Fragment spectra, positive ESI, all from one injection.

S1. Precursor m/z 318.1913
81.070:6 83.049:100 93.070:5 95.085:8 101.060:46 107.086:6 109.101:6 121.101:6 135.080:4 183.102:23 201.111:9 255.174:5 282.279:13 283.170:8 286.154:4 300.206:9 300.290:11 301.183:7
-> Fragments: 201.111 C10H17O4+, 183.102 C10H15O3+, 101.060 C5H9O2+, 83.049 C5H7O+. Ion C15H28NO6+, likely [M+NH4]+ of C15H24O6; structure open. Eluted at 9.7 min.

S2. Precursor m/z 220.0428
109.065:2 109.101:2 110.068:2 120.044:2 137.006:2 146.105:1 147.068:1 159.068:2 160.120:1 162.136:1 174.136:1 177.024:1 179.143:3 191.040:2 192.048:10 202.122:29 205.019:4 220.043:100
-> Precursor loses CO to 192.048. Main product ions: 192.048 C10H10NOS+, 137.006 C7H5OS+, 120.044 C7H6NO+. Tentative composition C11H10NO2S+. Eluted at 9.7 min.

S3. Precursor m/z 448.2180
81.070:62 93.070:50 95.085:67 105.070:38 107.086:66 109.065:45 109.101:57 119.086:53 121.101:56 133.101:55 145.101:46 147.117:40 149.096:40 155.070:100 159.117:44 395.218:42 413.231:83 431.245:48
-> Ion C20H34NO10+, likely [M+NH4]+ of C20H30O10; structure open. This scan alone may not settle the call. Eluted at 9.7 min.
Ranked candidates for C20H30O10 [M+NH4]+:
CC1CC(=O)OC(C)CC(=O)OC(C)CC(=O)OC(C)CC(=O)OC(C)CC(=O)O1: 0.38
none of these: 0.62

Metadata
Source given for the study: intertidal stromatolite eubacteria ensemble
Instrument: Q Exactive
Study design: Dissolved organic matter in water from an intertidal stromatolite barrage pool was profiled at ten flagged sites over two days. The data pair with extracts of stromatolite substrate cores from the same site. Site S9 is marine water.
Run details: material: pool water (dissolved organic matter); site: S8; method: C18 reverse phase, positive ESI, Q Exactive; setting: stromatolite barrage pool; extract: methanol (100%)
Study: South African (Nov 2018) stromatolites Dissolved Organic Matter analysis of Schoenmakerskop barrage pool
